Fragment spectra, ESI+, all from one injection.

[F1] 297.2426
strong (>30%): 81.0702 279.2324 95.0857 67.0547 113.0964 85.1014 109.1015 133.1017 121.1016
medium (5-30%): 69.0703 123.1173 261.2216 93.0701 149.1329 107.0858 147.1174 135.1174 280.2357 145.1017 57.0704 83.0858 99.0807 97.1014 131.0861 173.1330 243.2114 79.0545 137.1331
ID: A weak lead: FA 18:1;O2, C18H34O4, [M+H-H2O]+. RT = 3.9 min.
Peaks:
57.0704 = C4H9+
67.0547 = C5H7+
69.0703 = C5H9+
79.0545 = C6H7+
81.0702 = C6H9+
83.0858 = C6H11+
85.1014 = C6H13+
93.0701 = C7H9+
95.0857 = C7H11+
97.1014 = C7H13+
99.0807 = C6H11O+
107.0858 = C8H11+
109.1015 = C8H13+
113.0964 = C7H13O+
121.1016 = C9H13+
123.1173 = C9H15+
131.0861 = C10H11+
133.1017 = C10H13+
135.1174 = C10H15+
137.1331 = C10H17+
145.1017 = C11H13+
147.1174 = C11H15+
149.1329 = C11H17+
243.2114 = C18H27+ (3 H2O lost)
261.2216 = C18H29O+ (2 H2O lost)
279.2324 = C18H31O2+ (H2O lost)

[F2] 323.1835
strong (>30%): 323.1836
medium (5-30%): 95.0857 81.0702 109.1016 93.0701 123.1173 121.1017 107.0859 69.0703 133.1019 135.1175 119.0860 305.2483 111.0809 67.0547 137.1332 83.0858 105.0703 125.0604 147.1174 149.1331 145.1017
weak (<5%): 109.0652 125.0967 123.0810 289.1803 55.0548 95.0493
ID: C16H28NaO5+; most likely C16H28O5 as [M+Na]+. No structure assigned. This ion alone may not settle the call. RT = 3.9 min.
Peaks:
55.0548 = C4H7+
67.0547 = C5H7+
69.0703 = C5H9+
81.0702 = C6H9+
83.0858 = C6H11+
93.0701 = C7H9+
95.0493 = C6H7O+
95.0857 = C7H11+
105.0703 = C8H9+
107.0859 = C8H11+
109.0652 = C7H9O+
109.1016 = C8H13+
111.0809 = C7H11O+
119.0860 = C9H11+
121.1017 = C9H13+
123.0810 = C8H11O+
123.1173 = C9H15+
125.0604 = C7H9O2+
125.0967 = C8H13O+
133.1019 = C10H13+
135.1175 = C10H15+
137.1332 = C10H17+
145.1017 = C11H13+
147.1174 = C11H15+
149.1331 = C11H17+
323.1836 = C16H28NaO5+ (precursor)

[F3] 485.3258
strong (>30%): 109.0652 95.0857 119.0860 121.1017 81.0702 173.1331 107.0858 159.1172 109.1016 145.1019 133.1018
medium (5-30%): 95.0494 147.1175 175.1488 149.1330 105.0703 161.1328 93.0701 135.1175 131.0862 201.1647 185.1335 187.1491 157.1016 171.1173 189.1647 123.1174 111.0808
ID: By mass alone: 173.1331 C13H17+, 171.1173 C13H15+, 161.1328 C12H17+, 159.1172 C12H15+, 157.1016 C12H13+, 149.1330 C11H17+, 147.1175 C11H15+, 145.1019 C11H13+, 135.1175 C10H15+, 133.1018 C10H13+, 131.0862 C10H11+, 123.1174 C9H15+, 121.1017 C9H13+, 119.0860 C9H11+, 111.0808 C7H11O+, 109.1016 C8H13+, 109.0652 C7H9O+, 107.0858 C8H11+, 105.0703 C8H9+, 95.0857 C7H11+, 95.0494 C6H7O+, 93.0701 C7H9+, 81.0702 C6H9+. RT = 3.9 min

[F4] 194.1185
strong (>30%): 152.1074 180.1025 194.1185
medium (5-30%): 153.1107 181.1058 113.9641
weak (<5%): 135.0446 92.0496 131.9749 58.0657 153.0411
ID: Tentatively fusaric acid methyl ester, CCCCc1ccc(C(=O)OC)nc1 (C11H15NO2, [M+H]+). RT = 3.9 min.
Candidates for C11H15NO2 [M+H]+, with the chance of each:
fusaric acid methyl ester, CCCCc1ccc(C(=O)OC)nc1, p=54%
something else, p=46%
Peaks:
152.1074 = C9H14NO+ (C2H2O lost)
180.1025 = C10H14NO2+ (CH2 lost)
194.1185 = C11H16NO2+ (precursor)

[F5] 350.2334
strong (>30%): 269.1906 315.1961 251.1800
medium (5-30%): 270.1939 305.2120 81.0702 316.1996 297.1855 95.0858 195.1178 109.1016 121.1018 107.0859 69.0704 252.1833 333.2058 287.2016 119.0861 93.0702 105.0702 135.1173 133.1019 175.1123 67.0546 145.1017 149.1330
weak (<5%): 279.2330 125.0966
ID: [M+NH4]+ of C20H28O4; a weak lead is CC(C)(O)c1ccc2c(c1)C(O)CC1C(C)(C(=O)O)CCCC21C or something close to it. RT = 3.9 min.
Candidates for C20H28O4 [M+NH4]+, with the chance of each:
CC(C)(O)c1ccc2c(c1)C(O)CC1C(C)(C(=O)O)CCCC21C, p=27%
CC(CO)c1ccc2c(c1)C(O)CC1C(C)(C(=O)O)CCCC21C, p=12%
1beta,7beta-Dihydroxydehydroabietic acid, CC(C)c1ccc2c(c1)C(O)CC1C(C)(C(=O)O)CCC(O)C21C, p=5%
CC(C)(O)c1ccc2c(c1)CCC1C(C)(C(=O)O)CCC(O)C21C, p=3%
CC(O)(CO)c1ccc2c(c1)CCC1C(C)(C(=O)O)CCCC21C, p=3%
something else, p=50%
Peaks:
67.0546 = C5H7+
69.0704 = C5H9+
81.0702 = C6H9+
93.0702 = C7H9+
95.0858 = C7H11+
105.0702 = C8H9+
107.0859 = C8H11+
109.1016 = C8H13+
119.0861 = C9H11+
121.1018 = C9H13+
125.0966 = C8H13O+
133.1019 = C10H13+
135.1173 = C10H15+
145.1017 = C11H13+
149.1330 = C11H17+
175.1123 = C12H15O+
251.1800 = C19H23+ (CH9NO4 lost)
269.1906 = C19H25O+ (CH7NO3 lost)
279.2330 = C18H31O2+ (C2HNO2 lost)
287.2016 = C19H27O2+ (CH5NO2 lost)
297.1855 = C20H25O2+ (2 H2O + NH3 lost)
305.2120 = C19H29O3+ (CH3NO lost)
315.1961 = C20H27O3+ (H2O + NH3 lost)

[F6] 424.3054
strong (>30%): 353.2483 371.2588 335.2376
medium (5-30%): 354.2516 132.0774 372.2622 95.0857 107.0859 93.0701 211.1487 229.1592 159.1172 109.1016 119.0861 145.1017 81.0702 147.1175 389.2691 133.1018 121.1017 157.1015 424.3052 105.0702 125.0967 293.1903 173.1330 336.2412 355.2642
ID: [M+NH4]+ of C24H38O5; probably 3-Dehydrocholic acid, CC(CCC(=O)O)C1CCC2C3C(O)CC4CC(=O)CCC4(C)C3CC(O)C12C or a near isomer. RT = 3.9 min.
Candidates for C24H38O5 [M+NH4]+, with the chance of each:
3-Dehydrocholic acid, CC(CCC(=O)O)C1CCC2C3C(O)CC4CC(=O)CCC4(C)C3CC(O)C12C, p=37%
something else, p=63%
Peaks:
81.0702 = C6H9+
93.0701 = C7H9+
95.0857 = C7H11+
105.0702 = C8H9+
107.0859 = C8H11+
109.1016 = C8H13+
119.0861 = C9H11+
121.1017 = C9H13+
125.0967 = C8H13O+
133.1018 = C10H13+
145.1017 = C11H13+
147.1175 = C11H15+
157.1015 = C12H13+
159.1172 = C12H15+
173.1330 = C13H17+
211.1487 = C16H19+
229.1592 = C16H21O+
293.1903 = C21H25O+
335.2376 = C24H31O+ (H11NO4 lost)
353.2483 = C24H33O2+ (H9NO3 lost)
371.2588 = C24H35O3+ (2 H2O + NH3 lost)
389.2691 = C24H37O4+ (H2O + NH3 lost)
424.3052 = C24H42NO5+ (precursor)

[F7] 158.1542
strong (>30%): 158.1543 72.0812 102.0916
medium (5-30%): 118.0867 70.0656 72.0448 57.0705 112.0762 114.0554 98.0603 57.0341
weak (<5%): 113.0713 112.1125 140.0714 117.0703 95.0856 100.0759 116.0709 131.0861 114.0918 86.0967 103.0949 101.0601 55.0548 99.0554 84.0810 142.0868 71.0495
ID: C9H20NO+; most likely C9H19NO as [M+H]+. No structure assigned. RT = 4.0 min.
Peaks:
57.0341 = C3H5O+
57.0705 = C4H9+
70.0656 = C4H8N+ (C5H12O lost)
72.0448 = C3H6NO+ (C6H14 lost)
72.0812 = C4H10N+ (C5H10O lost)
86.0967 = C5H12N+ (C4H8O lost)
95.0856 = C7H11+ (C2H9NO lost)
100.0759 = C5H10NO+ (C4H10 lost)
102.0916 = C5H12NO+ (C4H8 lost)
112.1125 = C7H14N+ (C2H6O lost)
114.0918 = C6H12NO+ (C3H8 lost)
158.1543 = C9H20NO+ (precursor)

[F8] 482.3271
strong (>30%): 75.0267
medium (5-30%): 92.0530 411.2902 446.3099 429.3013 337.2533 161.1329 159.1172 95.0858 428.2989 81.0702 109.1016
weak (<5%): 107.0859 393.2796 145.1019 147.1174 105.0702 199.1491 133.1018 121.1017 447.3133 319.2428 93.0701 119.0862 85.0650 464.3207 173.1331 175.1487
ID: By mass alone: 161.1329 C12H17+, 159.1172 C12H15+, 109.1016 C8H13+, 95.0858 C7H11+, 81.0702 C6H9+. RT = 4.0 min

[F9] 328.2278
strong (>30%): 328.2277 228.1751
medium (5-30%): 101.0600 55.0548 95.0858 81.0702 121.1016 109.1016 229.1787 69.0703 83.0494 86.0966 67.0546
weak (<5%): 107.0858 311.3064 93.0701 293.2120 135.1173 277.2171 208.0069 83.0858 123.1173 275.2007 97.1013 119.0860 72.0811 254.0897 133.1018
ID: Best ion formula, uncertain: C21H30NO2+. RT = 4.0 min.
Peaks:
55.0548 = C4H7+
67.0546 = C5H7+
69.0703 = C5H9+
72.0811 = C4H10N+
81.0702 = C6H9+
83.0494 = C5H7O+
83.0858 = C6H11+
86.0966 = C5H12N+
93.0701 = C7H9+
95.0858 = C7H11+
97.1013 = C7H13+
101.0600 = C5H9O2+
107.0858 = C8H11+
109.1016 = C8H13+
119.0860 = C9H11+
121.1016 = C9H13+
123.1173 = C9H15+
133.1018 = C10H13+
135.1173 = C10H15+
228.1751 = C16H22N+
275.2007 = C18H27O2+ (C3H3N lost)
328.2277 = C21H30NO2+ (precursor)

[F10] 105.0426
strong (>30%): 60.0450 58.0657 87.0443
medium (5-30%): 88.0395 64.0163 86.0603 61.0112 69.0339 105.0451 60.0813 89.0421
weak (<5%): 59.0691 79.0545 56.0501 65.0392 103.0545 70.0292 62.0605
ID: Ion formula C4H6N2Na+; adduct and structure open. This ion alone may not settle the call. Much of the strong signal is not assigned to this ion. RT = 4.0 min

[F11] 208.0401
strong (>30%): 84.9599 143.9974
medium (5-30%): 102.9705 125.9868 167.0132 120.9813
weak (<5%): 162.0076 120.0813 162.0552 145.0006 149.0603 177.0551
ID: Reads as calcium adduct ion (CaC7H10N3O2+). RT = 4.0 min

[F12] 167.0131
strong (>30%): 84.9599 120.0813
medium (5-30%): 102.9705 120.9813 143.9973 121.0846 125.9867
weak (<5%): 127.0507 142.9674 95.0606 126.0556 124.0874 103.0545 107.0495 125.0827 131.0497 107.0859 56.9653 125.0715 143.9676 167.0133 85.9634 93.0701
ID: Reads as calcium adduct ion (CaC5H7N2O2+). This scan alone may not settle the call. RT = 4.0 min

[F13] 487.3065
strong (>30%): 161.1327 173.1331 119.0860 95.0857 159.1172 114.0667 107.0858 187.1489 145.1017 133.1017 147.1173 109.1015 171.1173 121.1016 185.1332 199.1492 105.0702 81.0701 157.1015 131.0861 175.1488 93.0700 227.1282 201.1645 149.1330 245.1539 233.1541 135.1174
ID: By mass alone: 173.1331 C13H17+, 171.1173 C13H15+, 161.1327 C12H17+, 159.1172 C12H15+, 157.1015 C12H13+, 149.1330 C11H17+, 147.1173 C11H15+, 145.1017 C11H13+, 135.1174 C10H15+, 133.1017 C10H13+, 131.0861 C10H11+, 121.1016 C9H13+, 119.0860 C9H11+, 114.0667 C4H8N3O+, 109.1015 C8H13+, 107.0858 C8H11+, 105.0702 C8H9+, 95.0857 C7H11+, 93.0700 C7H9+, 81.0701 C6H9+. RT = 4.1 min

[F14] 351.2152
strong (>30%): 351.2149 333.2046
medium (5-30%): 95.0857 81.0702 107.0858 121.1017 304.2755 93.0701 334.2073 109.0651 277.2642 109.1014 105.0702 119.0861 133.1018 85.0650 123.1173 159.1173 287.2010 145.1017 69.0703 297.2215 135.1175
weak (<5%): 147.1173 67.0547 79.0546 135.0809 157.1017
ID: C18H32NaO5+; most likely C18H32O5 as [M+Na]+. No structure assigned. This ion alone may not settle the call. RT = 4.1 min.
Peaks:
67.0547 = C5H7+
69.0703 = C5H9+
79.0546 = C6H7+
81.0702 = C6H9+
85.0650 = C5H9O+
93.0701 = C7H9+
95.0857 = C7H11+
105.0702 = C8H9+
107.0858 = C8H11+
109.0651 = C7H9O+
109.1014 = C8H13+
119.0861 = C9H11+
121.1017 = C9H13+
123.1173 = C9H15+
133.1018 = C10H13+
135.0809 = C9H11O+
135.1175 = C10H15+
145.1017 = C11H13+
147.1173 = C11H15+
157.1017 = C12H13+
159.1173 = C12H15+
333.2046 = C18H30NaO4+ (H2O lost)
351.2149 = C18H32NaO5+ (precursor)

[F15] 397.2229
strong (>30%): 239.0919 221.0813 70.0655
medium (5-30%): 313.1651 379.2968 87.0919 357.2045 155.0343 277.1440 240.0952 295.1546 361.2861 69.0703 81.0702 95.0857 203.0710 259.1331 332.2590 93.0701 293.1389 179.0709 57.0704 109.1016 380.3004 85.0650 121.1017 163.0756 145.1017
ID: By mass alone: 155.0343 C7H7O4+, 145.1017 C11H13+, 121.1017 C9H13+, 109.1016 C8H13+, 95.0857 C7H11+, 93.0701 C7H9+, 87.0919 C4H11N2+, 85.0650 C5H9O+, 81.0702 C6H9+, 70.0655 C4H8N+, 69.0703 C5H9+, 57.0704 C4H9+. Often a marker: 70.0655 (proline immonium); isomers are possible. RT = 4.1 min

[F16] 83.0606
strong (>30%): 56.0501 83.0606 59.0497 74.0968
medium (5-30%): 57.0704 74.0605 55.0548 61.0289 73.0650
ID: Tentatively Fomepizole, Cc1cn[nH]c1 (C4H6N2, [M+H]+). RT = 4.1 min.
Candidates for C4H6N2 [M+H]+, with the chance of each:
Fomepizole, Cc1cn[nH]c1, p=63%
4-methylimidazole, Cc1cnc[nH]1, p=6%
something else, p=31%
Peaks:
56.0501 = C3H6N+ (HCN lost)
83.0606 = C4H7N2+ (precursor)

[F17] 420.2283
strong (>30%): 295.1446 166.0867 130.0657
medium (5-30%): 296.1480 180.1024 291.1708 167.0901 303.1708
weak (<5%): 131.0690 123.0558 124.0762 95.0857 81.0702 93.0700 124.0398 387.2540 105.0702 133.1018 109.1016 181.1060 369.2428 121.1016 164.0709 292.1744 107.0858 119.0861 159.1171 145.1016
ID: C25H30N3O3+; most likely C25H29N3O3 as [M+H]+. No structure assigned. RT = 4.1 min.
Peaks:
130.0657 = C9H8N+
166.0867 = C9H12NO2+
180.1024 = C10H14NO2+
291.1708 = C16H23N2O3+
295.1446 = C18H19N2O2+
303.1708 = C17H23N2O3+

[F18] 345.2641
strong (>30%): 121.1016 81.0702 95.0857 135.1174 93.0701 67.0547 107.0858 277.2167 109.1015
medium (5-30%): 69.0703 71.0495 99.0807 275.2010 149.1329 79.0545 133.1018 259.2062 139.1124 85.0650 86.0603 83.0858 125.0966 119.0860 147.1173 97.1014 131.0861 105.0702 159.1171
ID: By mass alone: 139.1124 C9H15O+, 135.1174 C10H15+, 133.1018 C10H13+, 131.0861 C10H11+, 125.0966 C8H13O+, 121.1016 C9H13+, 119.0860 C9H11+, 109.1015 C8H13+, 107.0858 C8H11+, 105.0702 C8H9+, 99.0807 C6H11O+, 97.1014 C7H13+, 95.0857 C7H11+, 93.0701 C7H9+, 86.0603 C4H8NO+, 85.0650 C5H9O+, 83.0858 C6H11+, 81.0702 C6H9+, 79.0545 C6H7+, 71.0495 C4H7O+, 69.0703 C5H9+, 67.0547 C5H7+. RT = 4.1 min

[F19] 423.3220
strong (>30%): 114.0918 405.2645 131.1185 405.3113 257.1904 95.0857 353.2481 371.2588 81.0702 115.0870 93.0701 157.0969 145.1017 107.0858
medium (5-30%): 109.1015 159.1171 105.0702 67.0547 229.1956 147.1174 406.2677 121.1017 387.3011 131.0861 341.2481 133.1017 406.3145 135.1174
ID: Precursor loses H2O to 405.3113, 2 H2O to 387.3011. By mass alone: 159.1171 C12H15+, 147.1174 C11H15+, 145.1017 C11H13+, 135.1174 C10H15+, 133.1017 C10H13+, 131.1185 C6H15N2O+, 131.0861 C10H11+, 121.1017 C9H13+, 115.0870 C5H11N2O+, 114.0918 C6H12NO+, 109.1015 C8H13+, 107.0858 C8H11+, 105.0702 C8H9+, 95.0857 C7H11+, 93.0701 C7H9+, 81.0702 C6H9+, 67.0547 C5H7+. RT = 4.1 min

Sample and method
Sample origin: Mus musculus
Instrument: Q-Exactive
Material: feces
Genotype: Apoe knockout
Study: ApoEKO IHC mousegut
